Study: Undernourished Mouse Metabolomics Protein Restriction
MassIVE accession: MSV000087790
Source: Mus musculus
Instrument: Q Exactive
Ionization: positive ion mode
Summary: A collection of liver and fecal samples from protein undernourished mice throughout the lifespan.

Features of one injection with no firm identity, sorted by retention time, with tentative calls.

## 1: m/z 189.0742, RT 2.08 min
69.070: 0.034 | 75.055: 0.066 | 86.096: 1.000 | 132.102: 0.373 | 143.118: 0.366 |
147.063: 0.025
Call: No annotation.

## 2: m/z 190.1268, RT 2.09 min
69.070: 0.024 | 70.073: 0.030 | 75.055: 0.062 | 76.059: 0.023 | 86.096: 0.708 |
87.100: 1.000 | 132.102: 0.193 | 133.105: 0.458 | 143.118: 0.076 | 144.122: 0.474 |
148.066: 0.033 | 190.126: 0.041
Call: Composition C8H17N2O3+; not identified further. What was isolated is the M+1 isotope of that ion.

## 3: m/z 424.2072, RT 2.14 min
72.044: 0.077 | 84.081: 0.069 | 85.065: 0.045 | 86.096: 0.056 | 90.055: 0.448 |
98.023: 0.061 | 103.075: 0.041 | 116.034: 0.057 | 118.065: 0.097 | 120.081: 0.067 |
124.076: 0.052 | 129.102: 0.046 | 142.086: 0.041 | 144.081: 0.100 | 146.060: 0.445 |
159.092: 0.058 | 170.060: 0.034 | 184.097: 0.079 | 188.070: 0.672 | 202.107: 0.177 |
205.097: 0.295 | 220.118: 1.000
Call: Tentative formulas, best first: C20H30N3O7+ (100% of fragment height). If right, neutral C20H29N3O7, [M+H]+. Assuming C20H30N3O7+: fragments: 220.118 C9H18NO5+, 205.097 C11H13N2O2+, 202.107 C9H16NO4+, 188.070 C11H10NO2+, 184.097 C9H14NO3+, 159.092 C10H11N2+, 146.060 C9H8NO+, 144.081 C10H10N+, 142.086 C7H12NO2+, 129.102 C6H13N2O+, 124.076 C7H10NO+, 120.081 C8H10N+, 118.065 C8H8N+, 116.034 C4H6NO3+, 103.075 C5H11O2+, 98.023 C4H4NO2+, 90.055 C3H8NO2+, 86.096 C5H12N+, 85.065 C5H9O+, 84.081 C5H10N+, 72.044 C3H6NO+.

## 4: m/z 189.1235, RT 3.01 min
72.081: 0.025 | 86.096: 1.000 C5H12N+ | 118.065: 0.045 C8H8N+ loss of H9NO3 | 119.068: 0.143 | 132.102: 0.462 C6H14NO2+ loss of C2H3NO |
143.118: 0.265 C7H15N2O+ loss of CH2O2 | 144.076: 0.024 | 145.084: 0.070 | 146.060: 0.066 | 147.063: 0.294 |
171.063: 0.031 | 189.123: 0.029 C8H17N2O3+ precursor
Call: Tentatively Gly-Ile, CCC(C)C(NC(=O)CN)C(=O)O or a related isomer (C8H16N2O3, [M+H]+). Class: Carboxylic acids and derivatives. Confidence 0.58.
Chance of each structure for C8H16N2O3 [M+H]+: Gly-Leu, CC(C)CC(NC(=O)CN)C(=O)O, p=0.30; Gly-Ile, CCC(C)C(NC(=O)CN)C(=O)O, p=0.11; none of these, p=0.59

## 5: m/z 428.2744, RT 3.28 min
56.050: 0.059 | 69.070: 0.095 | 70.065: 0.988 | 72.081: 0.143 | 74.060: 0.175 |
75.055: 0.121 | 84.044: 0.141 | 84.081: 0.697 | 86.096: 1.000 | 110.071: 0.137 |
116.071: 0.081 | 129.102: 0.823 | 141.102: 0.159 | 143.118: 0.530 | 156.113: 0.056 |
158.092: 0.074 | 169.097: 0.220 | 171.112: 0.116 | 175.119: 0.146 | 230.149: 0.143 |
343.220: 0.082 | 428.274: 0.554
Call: Tentative formulas, best first: C21H38N3O6+ (93% of fragment height). Small ions: 169.097 C8H13N2O2+, 158.092 C6H12N3O2+, 156.113 C7H14N3O+, 143.118 C7H15N2O+, 141.102 C7H13N2O+, 129.102 C6H13N2O+, 116.071 C5H10NO2+, 110.071 C5H8N3+, 86.096 C5H12N+, 84.081 C5H10N+, 84.044 C4H6NO+, 75.055 C2H7N2O+, 74.060 C3H8NO+, 72.081 C4H10N+, 70.065 C4H8N+, 69.070 C5H9+, 56.050 C3H6N+. Possible markers: 86.096 (leucine or isoleucine immonium), 84.081 (lysine or pipecolate immonium), 70.065 (proline immonium).

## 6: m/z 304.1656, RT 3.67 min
55.054: 0.123 C4H7+ | 70.065: 0.117 C4H8N+ | 72.081: 1.000 C4H10N+ | 73.084: 0.108 | 86.096: 0.197 C5H12N+ |
98.060: 0.075 C5H8NO+ | 110.071: 0.078 C5H8N3+ | 116.070: 0.090 C5H10NO2+ | 130.065: 0.224 C9H8N+ | 132.081: 0.560 C9H10N+ |
142.065: 0.089 C10H8N+ | 143.118: 0.141 C7H15N2O+ | 144.081: 0.425 C10H10N+ | 144.122: 0.115 | 146.060: 0.145 C9H8NO+ |
159.092: 0.998 C10H11N2+ | 170.060: 0.235 C11H8NO+ | 172.116: 0.065 | 188.070: 0.338 C11H10NO2+ | 205.097: 0.286 C11H13N2O2+ loss of C5H9NO |
287.139: 0.677 C16H19N2O3+ loss of NH3 | 304.165: 0.241 C16H22N3O3+ precursor
Call: Likely Val-trp, CC(C)C(N)C(=O)NC(Cc1c[nH]c2ccccc12)C(=O)O or a close isomer (C16H21N3O3, [M+H]+). Confidence 0.74.
Chance of each structure for C16H21N3O3 [M+H]+: Val-trp, CC(C)C(N)C(=O)NC(Cc1c[nH]c2ccccc12)C(=O)O, p=0.74; tryptophylvaline, CC(C)C(NC(=O)C(N)Cc1c[nH]c2ccccc12)C(=O)O, p=0.04; 2-(2-aminopentanoylamino)-3-(1H-indol-3-yl)propanoic acid, CCCC(N)C(=O)NC(Cc1c[nH]c2ccccc12)C(=O)O, p=0.03; none of these, p=0.19

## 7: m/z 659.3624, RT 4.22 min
70.065: 0.532 C4H8N+ | 72.081: 0.791 C4H10N+ | 84.044: 0.433 C4H6NO+ | 84.081: 0.155 C5H10N+ | 86.096: 1.000 C5H12N+ |
102.055: 0.569 C4H8NO2+ | 110.071: 0.108 C5H8N3+ | 120.081: 0.109 C8H10N+ | 129.102: 0.163 C6H13N2O+ | 132.102: 0.094 C6H14NO2+ |
141.066: 0.117 C6H9N2O2+ | 157.097: 0.190 C7H13N2O2+ | 159.076: 0.154 C6H11N2O3+ | 187.071: 0.285 C7H11N2O4+ | 215.139: 0.118 C10H19N2O3+ |
286.139: 0.120 C12H20N3O5+ | 316.113: 0.121 C12H18N3O7+ | 415.182: 0.154 C17H27N4O8+ | 429.197: 0.097 C18H29N4O8+ | 500.273: 0.121 C27H38N3O6+ |
528.266: 0.271 C23H38N5O9+ | 659.360: 0.275 C29H51N6O11+ precursor
Call: Tentative composition C29H51N6O11+. This spectrum alone may not be enough to confirm it. Confidence 0.78.

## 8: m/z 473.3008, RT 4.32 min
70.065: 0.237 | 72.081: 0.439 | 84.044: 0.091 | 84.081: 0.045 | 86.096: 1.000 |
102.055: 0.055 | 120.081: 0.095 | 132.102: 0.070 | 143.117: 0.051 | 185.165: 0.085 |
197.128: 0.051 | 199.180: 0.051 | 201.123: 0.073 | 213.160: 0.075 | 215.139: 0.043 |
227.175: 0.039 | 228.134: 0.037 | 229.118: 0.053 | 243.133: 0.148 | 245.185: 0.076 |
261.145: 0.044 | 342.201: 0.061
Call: Tentative formulas, best first: C27H41N2O5+ (96% of fragment height). Assuming C27H41N2O5+: main product ions: 261.145 C11H21N2O5+, 245.185 C12H25N2O3+, 243.133 C11H19N2O4+, 229.118 C10H17N2O4+, 215.139 C10H19N2O3+, 213.160 C11H21N2O2+, 201.123 C9H17N2O3+, 199.180 C11H23N2O+, 197.128 C10H17N2O2+, 185.165 C10H21N2O+, 143.117 C7H15N2O+, 132.102 C6H14NO2+, 120.081 C8H10N+, 102.055 C4H8NO2+, 86.096 C5H12N+, 84.081 C5H10N+, 84.044 C4H6NO+, 72.081 C4H10N+, 70.065 C4H8N+.

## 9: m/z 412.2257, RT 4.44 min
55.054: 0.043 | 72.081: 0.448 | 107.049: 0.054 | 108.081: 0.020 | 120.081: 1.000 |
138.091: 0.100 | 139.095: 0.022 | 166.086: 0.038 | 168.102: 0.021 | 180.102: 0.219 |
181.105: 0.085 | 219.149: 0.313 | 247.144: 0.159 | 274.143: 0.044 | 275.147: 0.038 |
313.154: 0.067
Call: Tentative formulas, best first: C20H34N3O4S+ (93% of fragment height). Small ions: 138.091 C8H12NO+, 120.081 C8H10N+, 107.049 C7H7O+, 72.081 C4H10N+. Possible markers: 120.081 (phenylalanine immonium).

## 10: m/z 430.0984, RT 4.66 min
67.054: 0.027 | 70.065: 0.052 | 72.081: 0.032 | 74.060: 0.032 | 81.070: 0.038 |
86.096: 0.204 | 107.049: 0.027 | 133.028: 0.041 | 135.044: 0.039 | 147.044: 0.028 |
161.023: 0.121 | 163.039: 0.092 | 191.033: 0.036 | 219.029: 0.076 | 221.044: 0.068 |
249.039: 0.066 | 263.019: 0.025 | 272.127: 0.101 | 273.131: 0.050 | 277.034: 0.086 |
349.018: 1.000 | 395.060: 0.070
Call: Tentative formulas, best first: C17H20NO12+ (96% of fragment height); C18H24NO7S2+ (100% of fragment height). Assuming C17H20NO12+: fragments: 395.060 C17H15O11+, 349.018 C15H9O10+, 277.034 C13H9O7+, 249.039 C12H9O6+, 221.044 C11H9O5+, 219.029 C11H7O5+, 163.039 C9H7O3+, 161.023 C9H5O3+, 133.028 C8H5O2+.

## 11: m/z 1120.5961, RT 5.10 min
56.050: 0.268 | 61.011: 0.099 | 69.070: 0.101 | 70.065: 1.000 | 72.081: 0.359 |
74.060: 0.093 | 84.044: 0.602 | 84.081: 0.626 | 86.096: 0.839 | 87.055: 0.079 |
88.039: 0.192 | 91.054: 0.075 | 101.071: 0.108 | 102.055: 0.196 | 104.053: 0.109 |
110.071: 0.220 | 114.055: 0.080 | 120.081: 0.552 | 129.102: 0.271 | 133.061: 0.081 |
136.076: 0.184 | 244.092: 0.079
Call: Small ions: 136.076 C8H10NO+, 129.102 C6H13N2O+, 120.081 C8H10N+, 114.055 C5H8NO2+, 110.071 C5H8N3+, 102.055 C4H8NO2+, 101.071 C4H9N2O+, 91.054 C7H7+, 88.039 C3H6NO2+, 87.055 C3H7N2O+, 86.096 C5H12N+, 84.081 C5H10N+, 84.044 C4H6NO+, 74.060 C3H8NO+, 72.081 C4H10N+, 70.065 C4H8N+, 69.070 C5H9+, 56.050 C3H6N+. Possible markers: 136.076 (tyrosine immonium), 120.081 (phenylalanine immonium), 110.071 (histidine immonium).

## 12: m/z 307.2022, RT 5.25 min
55.018: 0.026 | 55.054: 0.100 C4H7+ | 83.085: 0.133 C6H11+ | 105.070: 0.029 | 108.081: 0.032 |
119.086: 0.030 | 122.096: 0.776 C8H12N+ | 126.091: 0.079 C7H12NO+ | 136.112: 0.030 | 164.107: 0.144 C10H14NO+ |
182.117: 1.000 C10H16NO2+ | 247.180: 0.170 C15H23N2O+ loss of C2H4O2 | 289.191: 0.028 | 307.201: 0.221 C17H27N2O3+ precursor
Call: Tentative composition C17H27N2O3+. Confidence 0.51.

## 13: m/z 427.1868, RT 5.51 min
55.054: 0.104 C4H7+ | 67.054: 0.122 C5H7+ | 79.054: 0.108 C6H7+ | 81.070: 0.166 C6H9+ | 93.070: 0.132 C7H9+ |
95.085: 0.137 C7H11+ | 105.070: 0.125 C8H9+ | 107.049: 0.185 C7H7O+ | 107.085: 0.148 C8H11+ | 123.055: 0.871 C6H7N2O+ |
224.106: 0.193 C15H14NO+ | 226.122: 0.151 C15H16NO+ | 255.097: 0.173 C11H15N2O5+ | 271.120: 0.164 C16H17NO3+• | 284.129: 0.105 C17H18NO3+ |
326.138: 1.000 C19H20NO4+ | 340.154: 0.567 C20H22NO4+ loss of C3H5NO2 | 355.262: 0.156 | 356.266: 0.131 | 373.274: 0.133 |
374.275: 0.140 | 427.185: 0.954 C23H27N2O6+ precursor
Call: Tentative composition C23H27N2O6+. This ion alone may not settle the call. Confidence 0.58.

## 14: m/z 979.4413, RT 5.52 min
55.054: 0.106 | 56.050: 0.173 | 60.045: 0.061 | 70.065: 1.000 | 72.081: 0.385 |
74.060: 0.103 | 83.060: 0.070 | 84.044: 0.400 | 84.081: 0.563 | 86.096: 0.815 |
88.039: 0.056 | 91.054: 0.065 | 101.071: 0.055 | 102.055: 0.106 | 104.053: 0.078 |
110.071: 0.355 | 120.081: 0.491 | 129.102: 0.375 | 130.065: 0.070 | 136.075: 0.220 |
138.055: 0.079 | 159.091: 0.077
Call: Small ions: 159.091 C10H11N2+, 138.055 C7H8NO2+, 136.075 C8H10NO+, 130.065 C9H8N+, 129.102 C6H13N2O+, 120.081 C8H10N+, 110.071 C5H8N3+, 102.055 C4H8NO2+, 101.071 C4H9N2O+, 91.054 C7H7+, 88.039 C3H6NO2+, 86.096 C5H12N+, 84.081 C5H10N+, 84.044 C4H6NO+, 83.060 C4H7N2+, 74.060 C3H8NO+, 72.081 C4H10N+, 70.065 C4H8N+, 60.045 C2H6NO+, 56.050 C3H6N+, 55.054 C4H7+. Possible markers: 136.075 (tyrosine immonium), 120.081 (phenylalanine immonium), 110.071 (histidine immonium).

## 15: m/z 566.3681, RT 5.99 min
67.054: 0.246 C5H7+ | 81.070: 0.271 C6H9+ | 93.070: 0.218 C7H9+ | 95.049: 0.311 C6H7O+ | 95.085: 0.284 C7H11+ |
105.070: 0.215 C8H9+ | 107.086: 0.198 C8H11+ | 109.101: 0.178 C8H13+ | 119.085: 0.159 C9H11+ | 121.101: 0.127 C9H13+ |
123.044: 0.208 C7H7O2+ | 131.086: 0.137 C10H11+ | 133.101: 0.140 C10H13+ | 135.116: 0.141 C10H15+ | 141.055: 0.938 C7H9O3+ |
145.101: 0.231 C11H13+ | 147.117: 0.218 C11H15+ | 159.117: 0.283 C12H15+ | 337.252: 0.185 | 355.262: 1.000 C24H35O2+ |
373.273: 0.403 C24H37O3+ | 391.283: 0.318 C24H39O4+
Call: C31H52NO8+; most likely C31H48O8 as [M+NH4]+. No structure assigned. Confidence 0.81.
